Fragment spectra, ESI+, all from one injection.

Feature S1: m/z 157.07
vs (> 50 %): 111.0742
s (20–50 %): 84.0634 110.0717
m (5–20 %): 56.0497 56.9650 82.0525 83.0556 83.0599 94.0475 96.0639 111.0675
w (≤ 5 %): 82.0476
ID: Low-mass fragments fit 83.0599 C4H7N2+. RT 772 s.

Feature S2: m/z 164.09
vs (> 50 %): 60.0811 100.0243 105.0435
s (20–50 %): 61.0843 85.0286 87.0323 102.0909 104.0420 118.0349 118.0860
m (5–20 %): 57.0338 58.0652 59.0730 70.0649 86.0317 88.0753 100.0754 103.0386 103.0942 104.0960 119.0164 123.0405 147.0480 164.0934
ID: Low-mass fragments fit 118.0860 C5H12NO2+, 103.0386 C4H7O3+, 102.0909 C5H12NO+, 100.0754 C5H10NO+, 88.0753 C4H10NO+, 70.0649 C4H8N+, 58.0652 C3H8N+. RT 664 s.

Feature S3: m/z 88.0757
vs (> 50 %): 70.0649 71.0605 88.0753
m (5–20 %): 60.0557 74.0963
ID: Low-mass fragments fit 70.0649 C4H8N+. Commonly read as 70.0649 (proline immonium), though other structures fit. RT 756 s.

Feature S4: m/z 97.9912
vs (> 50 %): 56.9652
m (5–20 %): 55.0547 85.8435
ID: Reads as inorganic or metal-containing ion. (p = 0.80). RT 1377 s.

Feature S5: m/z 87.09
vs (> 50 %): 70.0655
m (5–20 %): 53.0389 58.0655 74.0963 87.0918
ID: Unassigned. RT 991 s.

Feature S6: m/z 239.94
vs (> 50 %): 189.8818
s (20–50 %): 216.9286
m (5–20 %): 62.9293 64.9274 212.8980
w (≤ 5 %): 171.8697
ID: Reads as inorganic or metal-containing ion. (p = 0.80). RT 1440 s.

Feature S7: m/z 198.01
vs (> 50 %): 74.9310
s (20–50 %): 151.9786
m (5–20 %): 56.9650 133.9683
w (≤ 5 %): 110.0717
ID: Reads as inorganic or metal-containing ion. (p = 0.80). RT 750 s.

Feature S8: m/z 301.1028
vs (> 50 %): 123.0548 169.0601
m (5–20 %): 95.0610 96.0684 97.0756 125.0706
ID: Low-mass fragments fit 125.0706 C6H9N2O+, 97.0756 C5H9N2+, 95.0610 C5H7N2+. RT 683 s.

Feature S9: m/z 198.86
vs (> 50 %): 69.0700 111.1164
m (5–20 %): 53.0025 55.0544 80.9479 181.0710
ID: Not annotated. RT 749 s.

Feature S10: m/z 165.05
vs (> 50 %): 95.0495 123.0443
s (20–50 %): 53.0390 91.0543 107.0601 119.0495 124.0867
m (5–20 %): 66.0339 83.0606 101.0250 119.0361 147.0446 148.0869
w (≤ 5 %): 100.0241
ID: Low-mass fragments fit 91.0543 C7H7+, 66.0339 C4H4N+, 53.0390 C4H5+. Commonly read as 91.0543 (benzyl or tropylium), though other structures fit. RT 675 s.

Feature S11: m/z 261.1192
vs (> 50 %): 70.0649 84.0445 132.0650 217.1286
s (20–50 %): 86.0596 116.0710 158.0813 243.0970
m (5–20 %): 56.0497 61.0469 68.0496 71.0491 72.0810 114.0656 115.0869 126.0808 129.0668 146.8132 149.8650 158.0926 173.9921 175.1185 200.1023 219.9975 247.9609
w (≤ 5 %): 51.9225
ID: Low-mass fragments fit 158.0926 C6H12N3O2+, 158.0813 C7H12NO3+, 132.0650 C5H10NO3+, 116.0710 C5H10NO2+, 115.0869 C5H11N2O+, 86.0596 C4H8NO+, 84.0445 C4H6NO+, 72.0810 C4H10N+, 71.0491 C4H7O+, 70.0649 C4H8N+, 68.0496 C4H6N+, 56.0497 C3H6N+. Commonly read as 84.0445 (glutamate or glutamine fragment), 70.0649 (proline immonium), though other structures fit. RT 758 s.

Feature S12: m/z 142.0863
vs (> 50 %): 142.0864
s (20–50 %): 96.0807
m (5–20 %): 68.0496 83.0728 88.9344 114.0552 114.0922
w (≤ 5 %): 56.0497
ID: Low-mass fragments fit 114.0552 C5H8NO2+, 96.0807 C6H10N+, 68.0496 C4H6N+, 56.0497 C3H6N+. RT 818 s.

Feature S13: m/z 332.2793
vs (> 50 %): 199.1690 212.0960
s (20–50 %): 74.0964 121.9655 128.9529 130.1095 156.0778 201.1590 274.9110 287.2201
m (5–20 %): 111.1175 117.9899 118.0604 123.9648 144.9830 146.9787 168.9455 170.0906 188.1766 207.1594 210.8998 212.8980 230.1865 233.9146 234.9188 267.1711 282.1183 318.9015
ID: Low-mass fragments fit 74.0964 C4H12N+. RT 796 s.

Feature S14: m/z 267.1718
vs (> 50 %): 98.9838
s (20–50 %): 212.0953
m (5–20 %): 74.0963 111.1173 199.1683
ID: Low-mass fragments fit 111.1173 C8H15+, 74.0963 C4H12N+. RT 1111 s.

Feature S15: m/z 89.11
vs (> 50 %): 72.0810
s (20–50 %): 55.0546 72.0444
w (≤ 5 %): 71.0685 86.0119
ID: Not annotated. RT 766 s.

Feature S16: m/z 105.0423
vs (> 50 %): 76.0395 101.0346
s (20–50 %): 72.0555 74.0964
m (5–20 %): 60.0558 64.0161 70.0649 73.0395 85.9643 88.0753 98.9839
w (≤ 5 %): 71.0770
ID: Low-mass fragments fit 76.0395 C2H6NO2+. RT 781 s.

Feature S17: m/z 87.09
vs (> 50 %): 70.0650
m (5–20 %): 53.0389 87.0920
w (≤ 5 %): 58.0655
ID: Low-mass fragments fit 70.0650 C4H8N+. Commonly read as 70.0650 (proline immonium), though other structures fit. RT 1331 s.

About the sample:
Source: Homo sapiens
Mass spectrometer: Q Exactive
This injection: clinical group: resistant hypertension patients; smoking: NonSmoker; extract: chloroform/methanol/water (1:3:1); material: urine; method: pHILIC, Q Exactive, positive mode MS/MS
Title: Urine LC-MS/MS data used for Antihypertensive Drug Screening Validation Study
